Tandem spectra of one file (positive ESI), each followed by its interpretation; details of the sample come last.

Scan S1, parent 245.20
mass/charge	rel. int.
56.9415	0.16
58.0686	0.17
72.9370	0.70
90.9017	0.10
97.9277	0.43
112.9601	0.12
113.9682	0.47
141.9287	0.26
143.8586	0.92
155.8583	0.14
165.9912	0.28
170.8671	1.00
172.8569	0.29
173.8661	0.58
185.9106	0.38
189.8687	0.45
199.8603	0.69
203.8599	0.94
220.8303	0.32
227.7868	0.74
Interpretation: Likely inorganic or metal-containing ion. A better scan would help confirm this. tR 19.6 min.

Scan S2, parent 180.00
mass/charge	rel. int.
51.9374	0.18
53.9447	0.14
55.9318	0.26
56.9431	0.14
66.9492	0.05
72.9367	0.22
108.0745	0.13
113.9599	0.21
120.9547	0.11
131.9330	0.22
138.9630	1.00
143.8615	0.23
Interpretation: Likely inorganic or metal-containing ion. A better scan would help confirm this. tR 19.6 min.

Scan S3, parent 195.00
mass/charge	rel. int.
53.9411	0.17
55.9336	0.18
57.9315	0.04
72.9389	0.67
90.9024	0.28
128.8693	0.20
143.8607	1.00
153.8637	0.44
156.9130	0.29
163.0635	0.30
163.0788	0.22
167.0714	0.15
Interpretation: Likely inorganic or metal-containing ion. A better scan would help confirm this. tR 19.6 min.

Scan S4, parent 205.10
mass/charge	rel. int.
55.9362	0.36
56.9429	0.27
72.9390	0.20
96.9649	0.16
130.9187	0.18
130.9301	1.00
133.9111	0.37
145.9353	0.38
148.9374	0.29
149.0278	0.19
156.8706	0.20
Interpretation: Likely inorganic or metal-containing ion. A better scan would help confirm this. tR 19.6 min.

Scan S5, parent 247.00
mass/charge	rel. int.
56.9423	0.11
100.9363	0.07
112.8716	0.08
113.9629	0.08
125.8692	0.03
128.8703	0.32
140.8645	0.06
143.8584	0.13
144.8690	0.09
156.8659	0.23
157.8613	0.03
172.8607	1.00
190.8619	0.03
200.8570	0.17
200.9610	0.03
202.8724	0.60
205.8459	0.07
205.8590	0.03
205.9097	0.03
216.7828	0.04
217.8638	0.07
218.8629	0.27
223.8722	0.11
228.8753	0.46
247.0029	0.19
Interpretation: Likely inorganic or metal-containing ion. A better scan would help confirm this. tR 19.6 min.

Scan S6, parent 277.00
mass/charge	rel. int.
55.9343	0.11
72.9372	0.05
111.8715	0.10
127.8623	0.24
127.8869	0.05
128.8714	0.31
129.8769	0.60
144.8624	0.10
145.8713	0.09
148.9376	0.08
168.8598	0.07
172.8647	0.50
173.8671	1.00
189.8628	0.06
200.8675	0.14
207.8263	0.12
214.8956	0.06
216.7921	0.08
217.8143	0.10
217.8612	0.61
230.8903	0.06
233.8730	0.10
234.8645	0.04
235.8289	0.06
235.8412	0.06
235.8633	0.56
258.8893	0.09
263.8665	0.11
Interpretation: Likely inorganic or metal-containing ion. A better scan would help confirm this. tR 19.6 min.

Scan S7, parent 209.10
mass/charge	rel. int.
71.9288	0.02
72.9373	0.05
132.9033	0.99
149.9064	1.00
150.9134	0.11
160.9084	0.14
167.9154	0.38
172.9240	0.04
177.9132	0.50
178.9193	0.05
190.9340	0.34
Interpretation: Likely inorganic or metal-containing ion. tR 19.6 min.

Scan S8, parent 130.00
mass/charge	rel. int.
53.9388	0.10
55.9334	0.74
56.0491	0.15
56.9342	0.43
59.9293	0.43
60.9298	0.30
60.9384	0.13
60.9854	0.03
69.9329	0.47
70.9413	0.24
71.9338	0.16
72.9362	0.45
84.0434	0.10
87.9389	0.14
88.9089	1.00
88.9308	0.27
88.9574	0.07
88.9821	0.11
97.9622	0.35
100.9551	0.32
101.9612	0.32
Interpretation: Likely inorganic or metal-containing ion. tR 19.6 min.

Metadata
Species: Mus musculus
MS platform: ABI Sciex 5600 TripleTOF
Treatment: none (chow diet)
Material: serum
Genotype: wild type
Sample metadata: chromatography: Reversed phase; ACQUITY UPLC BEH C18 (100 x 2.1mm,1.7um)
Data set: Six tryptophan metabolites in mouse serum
